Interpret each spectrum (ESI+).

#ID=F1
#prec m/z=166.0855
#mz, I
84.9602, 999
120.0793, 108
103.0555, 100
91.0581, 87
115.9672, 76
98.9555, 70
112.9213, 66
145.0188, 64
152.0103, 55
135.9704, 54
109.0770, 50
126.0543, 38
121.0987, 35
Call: Tentative composition C9H12NO2+. A better scan would help confirm this. Much of the strong signal is not assigned to this ion. Elutes at 1.0 min.

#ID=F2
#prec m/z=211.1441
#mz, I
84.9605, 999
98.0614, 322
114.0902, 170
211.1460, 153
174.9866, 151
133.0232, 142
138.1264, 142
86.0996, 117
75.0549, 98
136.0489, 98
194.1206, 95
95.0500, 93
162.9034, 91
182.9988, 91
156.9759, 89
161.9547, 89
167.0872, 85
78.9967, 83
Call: Tentative composition C11H19N2O2+. Much of the strong signal is not assigned to this ion. Elutes at 1.0 min.

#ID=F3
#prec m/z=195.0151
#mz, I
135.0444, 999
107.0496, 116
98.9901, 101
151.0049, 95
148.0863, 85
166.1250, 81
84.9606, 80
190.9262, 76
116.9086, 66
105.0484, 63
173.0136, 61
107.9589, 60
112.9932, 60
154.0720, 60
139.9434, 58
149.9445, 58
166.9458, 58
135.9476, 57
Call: Unassigned. Elutes at 1.3 min.

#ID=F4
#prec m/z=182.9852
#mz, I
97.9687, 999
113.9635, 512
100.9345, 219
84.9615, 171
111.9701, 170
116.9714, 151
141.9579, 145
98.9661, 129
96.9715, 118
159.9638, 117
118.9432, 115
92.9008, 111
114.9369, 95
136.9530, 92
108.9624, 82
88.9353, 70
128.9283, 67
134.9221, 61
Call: Likely inorganic or metal-containing ion. Estimated probability 0.80. Elutes at 1.5 min.

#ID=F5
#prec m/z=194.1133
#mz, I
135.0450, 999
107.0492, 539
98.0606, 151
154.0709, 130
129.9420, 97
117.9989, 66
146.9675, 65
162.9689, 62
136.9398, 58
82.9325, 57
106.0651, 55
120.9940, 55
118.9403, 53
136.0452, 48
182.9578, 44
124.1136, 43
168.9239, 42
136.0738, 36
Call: Unassigned. Elutes at 1.8 min.

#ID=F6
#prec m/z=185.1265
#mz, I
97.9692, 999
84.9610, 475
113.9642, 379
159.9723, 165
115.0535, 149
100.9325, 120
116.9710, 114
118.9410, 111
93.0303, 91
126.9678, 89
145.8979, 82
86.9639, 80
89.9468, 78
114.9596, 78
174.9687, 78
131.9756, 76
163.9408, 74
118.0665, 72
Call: No confident match or formula. Elutes at 1.9 min.

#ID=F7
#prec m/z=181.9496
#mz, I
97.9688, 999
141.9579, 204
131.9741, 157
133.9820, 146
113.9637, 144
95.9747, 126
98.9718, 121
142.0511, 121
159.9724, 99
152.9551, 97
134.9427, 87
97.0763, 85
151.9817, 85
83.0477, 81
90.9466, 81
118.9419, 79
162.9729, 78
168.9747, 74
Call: Likely inorganic or metal-containing ion. Estimated probability 0.65. Elutes at 1.9 min.

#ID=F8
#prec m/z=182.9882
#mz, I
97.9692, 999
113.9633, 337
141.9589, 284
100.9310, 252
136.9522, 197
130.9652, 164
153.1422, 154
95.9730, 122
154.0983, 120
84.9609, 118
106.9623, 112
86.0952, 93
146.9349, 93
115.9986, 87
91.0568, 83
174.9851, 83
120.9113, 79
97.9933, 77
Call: Likely inorganic or metal-containing ion. Estimated probability 0.65. Elutes at 2.0 min.

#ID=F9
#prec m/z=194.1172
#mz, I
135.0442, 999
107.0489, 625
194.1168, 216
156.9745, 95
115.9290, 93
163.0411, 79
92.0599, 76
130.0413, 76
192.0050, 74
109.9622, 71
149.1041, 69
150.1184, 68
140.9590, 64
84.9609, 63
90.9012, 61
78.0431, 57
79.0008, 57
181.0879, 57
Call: Composition C11H16NO2+; not identified further. A better scan would help confirm this. Estimated probability 0.97. Elutes at 2.2 min.
Peak formulas, by exact mass: 107.0489 = C7H7O+ loss of C4H9NO | 135.0442 = C8H7O2+ loss of C3H9N | 194.1168 = C11H16NO2+ precursor

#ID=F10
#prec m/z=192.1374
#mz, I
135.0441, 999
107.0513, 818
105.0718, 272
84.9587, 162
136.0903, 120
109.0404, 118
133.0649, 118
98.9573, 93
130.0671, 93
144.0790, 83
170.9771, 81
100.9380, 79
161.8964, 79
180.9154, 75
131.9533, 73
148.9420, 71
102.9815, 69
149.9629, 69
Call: Composition C12H18NO+; not identified further. A better scan would help confirm this. Much of the strong signal is not assigned to this ion. Elutes at 2.3 min.

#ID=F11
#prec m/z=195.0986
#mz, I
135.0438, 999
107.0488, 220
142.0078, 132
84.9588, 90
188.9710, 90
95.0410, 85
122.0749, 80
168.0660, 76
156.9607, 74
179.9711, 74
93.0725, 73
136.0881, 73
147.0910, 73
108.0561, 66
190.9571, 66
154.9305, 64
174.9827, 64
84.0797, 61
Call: By mass alone: 147.0910 C9H11N2+. Elutes at 2.5 min.

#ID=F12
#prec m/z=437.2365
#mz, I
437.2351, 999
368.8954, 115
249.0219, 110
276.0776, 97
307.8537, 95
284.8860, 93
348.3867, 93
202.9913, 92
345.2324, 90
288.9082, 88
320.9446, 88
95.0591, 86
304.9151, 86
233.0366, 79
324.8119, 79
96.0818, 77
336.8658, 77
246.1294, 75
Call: Composition C19H34N4NaO6+; not identified further. Another ion of the same compound would help confirm this. Elutes at 2.5 min.

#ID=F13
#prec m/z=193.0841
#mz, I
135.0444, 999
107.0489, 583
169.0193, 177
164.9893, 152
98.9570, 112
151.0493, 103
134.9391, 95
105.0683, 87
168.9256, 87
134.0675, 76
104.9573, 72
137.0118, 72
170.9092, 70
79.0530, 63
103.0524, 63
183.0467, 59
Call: Tentative composition C9H14NaO3+. A better scan would help confirm this. Elutes at 2.6 min.

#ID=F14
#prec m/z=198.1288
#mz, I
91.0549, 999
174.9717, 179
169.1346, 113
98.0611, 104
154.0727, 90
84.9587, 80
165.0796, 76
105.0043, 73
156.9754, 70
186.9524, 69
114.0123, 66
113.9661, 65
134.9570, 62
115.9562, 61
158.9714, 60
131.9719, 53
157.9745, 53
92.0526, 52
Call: Composition C14H16N+; not identified further. A better scan would help confirm this. Estimated probability 0.93. Elutes at 2.6 min.
Peak formulas, by exact mass: 91.0549 = C7H7+

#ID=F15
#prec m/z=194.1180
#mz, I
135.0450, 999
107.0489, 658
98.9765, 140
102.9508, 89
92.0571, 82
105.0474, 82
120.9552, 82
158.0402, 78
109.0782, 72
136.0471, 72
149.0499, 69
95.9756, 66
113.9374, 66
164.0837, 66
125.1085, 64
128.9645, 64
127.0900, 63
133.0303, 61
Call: Composition C11H16NO2+; not identified further. Elutes at 2.8 min.

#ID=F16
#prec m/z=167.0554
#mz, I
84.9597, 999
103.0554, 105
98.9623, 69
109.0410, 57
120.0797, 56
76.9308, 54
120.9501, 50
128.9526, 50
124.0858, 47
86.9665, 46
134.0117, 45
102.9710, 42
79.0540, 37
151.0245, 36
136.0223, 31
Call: Tentative composition C5H11O6+. A better scan would help confirm this. Much of the strong signal is not assigned to this ion. Elutes at 2.9 min.

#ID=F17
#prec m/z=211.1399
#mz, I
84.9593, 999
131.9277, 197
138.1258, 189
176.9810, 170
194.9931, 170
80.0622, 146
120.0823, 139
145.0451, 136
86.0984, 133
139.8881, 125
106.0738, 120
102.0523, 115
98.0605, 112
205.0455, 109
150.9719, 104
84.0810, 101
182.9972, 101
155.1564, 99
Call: No annotation. Elutes at 3.0 min.

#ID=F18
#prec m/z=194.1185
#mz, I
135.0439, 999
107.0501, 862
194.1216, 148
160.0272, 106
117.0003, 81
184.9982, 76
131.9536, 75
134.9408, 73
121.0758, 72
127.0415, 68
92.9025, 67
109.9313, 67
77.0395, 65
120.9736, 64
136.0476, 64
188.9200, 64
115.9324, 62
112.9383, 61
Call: Tentative composition C11H16NO2+. Estimated probability 0.80. Elutes at 3.2 min.
Peak formulas, by exact mass: 77.0395 = C6H5+ | 107.0501 = C7H7O+ loss of C4H9NO | 135.0439 = C8H7O2+ loss of C3H9N

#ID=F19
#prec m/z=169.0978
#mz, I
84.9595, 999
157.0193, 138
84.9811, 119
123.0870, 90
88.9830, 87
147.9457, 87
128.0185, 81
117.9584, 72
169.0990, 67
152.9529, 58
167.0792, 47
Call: Tentative composition C8H13N2O2+. A better scan would help confirm this. Much of the strong signal is not assigned to this ion. Elutes at 3.3 min.

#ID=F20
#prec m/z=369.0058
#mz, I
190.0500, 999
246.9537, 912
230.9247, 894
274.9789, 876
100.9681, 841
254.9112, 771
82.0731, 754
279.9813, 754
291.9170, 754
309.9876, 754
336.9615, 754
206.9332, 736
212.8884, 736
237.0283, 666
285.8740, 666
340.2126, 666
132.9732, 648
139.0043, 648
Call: Likely inorganic or metal-containing ion. Estimated probability 0.65. Elutes at 3.4 min.

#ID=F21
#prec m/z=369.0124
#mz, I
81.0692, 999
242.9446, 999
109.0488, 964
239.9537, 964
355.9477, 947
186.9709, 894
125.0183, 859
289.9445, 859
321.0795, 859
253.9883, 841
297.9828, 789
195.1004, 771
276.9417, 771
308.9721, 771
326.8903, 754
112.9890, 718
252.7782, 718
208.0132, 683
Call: Likely inorganic or metal-containing ion. Estimated probability 0.65. Elutes at 3.6 min.

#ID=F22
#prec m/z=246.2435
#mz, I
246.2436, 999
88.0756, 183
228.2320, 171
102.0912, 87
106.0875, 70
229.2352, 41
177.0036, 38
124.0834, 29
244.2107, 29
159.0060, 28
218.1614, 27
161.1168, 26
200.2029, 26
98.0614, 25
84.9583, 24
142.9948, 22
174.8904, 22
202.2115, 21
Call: Composition C14H32NO2+; not identified further. Elutes at 3.6 min.

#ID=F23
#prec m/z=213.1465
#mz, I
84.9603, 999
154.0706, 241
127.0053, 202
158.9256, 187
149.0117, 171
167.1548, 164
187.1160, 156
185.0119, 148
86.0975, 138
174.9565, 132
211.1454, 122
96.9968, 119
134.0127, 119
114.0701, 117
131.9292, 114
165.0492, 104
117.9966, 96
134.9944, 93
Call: By mass alone: 167.1548 C10H19N2+. Elutes at 3.9 min.

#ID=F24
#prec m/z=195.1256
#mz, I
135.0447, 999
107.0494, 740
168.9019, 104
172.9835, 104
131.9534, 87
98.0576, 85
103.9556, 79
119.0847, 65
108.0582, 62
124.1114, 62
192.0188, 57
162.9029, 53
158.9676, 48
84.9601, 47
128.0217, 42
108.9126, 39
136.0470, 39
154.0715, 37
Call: By mass alone: 124.1114 C8H14N+, 119.0847 C9H11+. Elutes at 4.1 min.

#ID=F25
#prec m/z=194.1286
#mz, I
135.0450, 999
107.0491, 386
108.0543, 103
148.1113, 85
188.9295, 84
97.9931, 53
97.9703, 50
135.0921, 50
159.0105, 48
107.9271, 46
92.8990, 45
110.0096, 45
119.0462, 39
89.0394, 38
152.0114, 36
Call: Tentative composition C10H16N3O+. This spectrum alone may not be enough to confirm it. Much of the strong signal is not assigned to this ion. Elutes at 4.3 min.

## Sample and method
MS platform: maXis
Sample: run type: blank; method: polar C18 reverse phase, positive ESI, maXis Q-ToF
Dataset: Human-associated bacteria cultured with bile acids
